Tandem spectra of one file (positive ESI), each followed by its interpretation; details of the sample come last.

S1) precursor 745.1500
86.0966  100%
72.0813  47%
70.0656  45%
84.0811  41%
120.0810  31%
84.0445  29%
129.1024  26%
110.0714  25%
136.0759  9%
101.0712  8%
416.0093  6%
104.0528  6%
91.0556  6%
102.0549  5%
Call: Small ions: 136.0759 C8H10NO+, 120.0810 C8H10N+, 110.0714 C5H8N3+, 102.0549 C4H8NO2+, 101.0712 C4H9N2O+, 86.0966 C5H12N+, 84.0811 C5H10N+, 84.0445 C4H6NO+, 72.0813 C4H10N+, 70.0656 C4H8N+. Possible markers: 120.0810 (phenylalanine immonium), 110.0714 (histidine immonium), 86.0966 (leucine or isoleucine immonium). tR 5.1 min.

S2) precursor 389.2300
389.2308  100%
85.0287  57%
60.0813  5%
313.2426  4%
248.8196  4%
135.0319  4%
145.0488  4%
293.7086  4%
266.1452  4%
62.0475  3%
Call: Small ions: 85.0287 C4H5O2+, 60.0813 C3H10N+. Possible markers: 85.0287 (the acylcarnitine marker). tR 5.2 min.

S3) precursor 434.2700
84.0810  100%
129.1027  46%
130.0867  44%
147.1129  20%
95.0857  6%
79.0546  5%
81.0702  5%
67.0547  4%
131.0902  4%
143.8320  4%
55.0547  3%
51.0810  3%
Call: Small ions: 147.1129 C6H15N2O2+, 130.0867 C6H12NO2+, 95.0857 C7H11+, 84.0810 C5H10N+. Possible markers: 84.0810 (lysine or pipecolate immonium). tR 5.7 min.

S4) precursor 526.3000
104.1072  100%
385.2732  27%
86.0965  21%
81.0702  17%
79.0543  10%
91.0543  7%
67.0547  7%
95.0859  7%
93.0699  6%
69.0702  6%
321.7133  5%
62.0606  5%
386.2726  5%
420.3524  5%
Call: Small ions: 104.1072 C5H14NO+, 95.0859 C7H11+, 93.0699 C7H9+, 91.0543 C7H7+, 86.0965 C5H12N+, 81.0702 C6H9+, 79.0543 C6H7+, 69.0702 C5H9+, 67.0547 C5H7+. Possible markers: 104.1072 (choline), 86.0965 (leucine or isoleucine immonium). Candidate ion formulas, none certain: C27H44NO9+ (76% of fragment height). tR 5.8 min.

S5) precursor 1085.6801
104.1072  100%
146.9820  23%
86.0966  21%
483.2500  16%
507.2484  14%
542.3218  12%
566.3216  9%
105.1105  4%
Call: Small ions: 104.1072 C5H14NO+, 86.0966 C5H12N+. Possible markers: 104.1072 (choline). tR 6.0 min.

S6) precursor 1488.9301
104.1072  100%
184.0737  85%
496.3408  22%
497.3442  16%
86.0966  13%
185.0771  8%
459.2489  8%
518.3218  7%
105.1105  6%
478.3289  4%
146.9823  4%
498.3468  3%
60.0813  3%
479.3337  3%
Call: Small ions: 104.1072 C5H14NO+, 86.0966 C5H12N+. Possible markers: 104.1072 (choline). tR 6.2 min.

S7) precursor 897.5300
169.0265  100% <C4H10O5P+>
337.2755  30% <C21H37O3+>
113.0000  28% <CH6O4P+>
86.0967  9%
67.0547  7% <C5H7+>
263.2364  6% <C18H31O+>
109.1013  6% <C8H13+>
121.1010  6% <C9H13+>
883.8183  5%
72.0812  5%
81.0701  5% <C6H9+>
349.2001  5%
93.0703  5% <C7H9+>
102.9166  4%
Call: Ion formula probably C44H83O14P2+. This ion alone may not settle the call. Estimated probability 0.52. tR 6.7 min.

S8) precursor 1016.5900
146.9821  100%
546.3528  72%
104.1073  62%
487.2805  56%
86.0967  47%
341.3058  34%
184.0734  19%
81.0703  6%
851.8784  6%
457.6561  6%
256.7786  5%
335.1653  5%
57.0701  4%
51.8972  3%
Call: Small ions: 104.1073 C5H14NO+, 86.0967 C5H12N+, 81.0703 C6H9+. Possible markers: 104.1073 (choline). tR 6.7 min.

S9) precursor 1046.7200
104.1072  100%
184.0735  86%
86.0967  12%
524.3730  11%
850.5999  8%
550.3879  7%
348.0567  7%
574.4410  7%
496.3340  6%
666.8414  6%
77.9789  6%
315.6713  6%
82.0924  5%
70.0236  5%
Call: Small ions: 104.1072 C5H14NO+, 86.0967 C5H12N+. Possible markers: 104.1072 (choline). tR 7.0 min.

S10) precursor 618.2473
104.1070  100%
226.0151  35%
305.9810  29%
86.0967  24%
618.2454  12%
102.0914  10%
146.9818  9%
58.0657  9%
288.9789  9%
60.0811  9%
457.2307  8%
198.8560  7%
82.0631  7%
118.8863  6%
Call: Small ions: 104.1070 C5H14NO+, 102.0914 C5H12NO+, 86.0967 C5H12N+, 60.0811 C3H10N+, 58.0657 C3H8N+. Possible markers: 104.1070 (choline), 86.0967 (leucine or isoleucine immonium). tR 7.0 min.

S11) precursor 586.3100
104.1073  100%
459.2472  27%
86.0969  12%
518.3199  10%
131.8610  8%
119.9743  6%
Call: Small ions: 104.1073 C5H14NO+, 86.0969 C5H12N+. Possible markers: 104.1073 (choline). Candidate ion formulas, none certain: C35H44N3O3S+ (81% of fragment height). tR 7.1 min.

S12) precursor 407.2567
169.0264  100% <C4H10O5P+>
112.9998  46% <CH6O4P+>
360.3238  13%
298.8261  3%
61.9299  3%
95.0470  3%
Call: C20H40O6P+; most likely C20H39O6P as [M+H]+. No structure assigned. A better scan would help confirm this. Estimated probability 0.76. tR 8.4 min.
Chance of each structure: 0.11 CCCCCCCCCCCCCCCC(=O)OCC1COP(=O)(OC)O1 as [M+H]+ (in silico); 0.06 CCCCCCCCCCCCCCCC(=O)OCC(O)COP(=O)(O)OC as [M+H-H2O]+; 0.83 something else

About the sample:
Sample origin: Mus musculus
MS platform: Q Exactive
Study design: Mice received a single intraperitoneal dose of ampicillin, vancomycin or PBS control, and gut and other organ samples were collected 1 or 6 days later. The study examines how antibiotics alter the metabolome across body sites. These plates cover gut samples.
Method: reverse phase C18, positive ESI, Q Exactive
Material: duodenum
Extract: methanol-water (1:1)
Study: ABX 3D Mouse Plates 1-16
Keywords: 3DMouse
MassIVE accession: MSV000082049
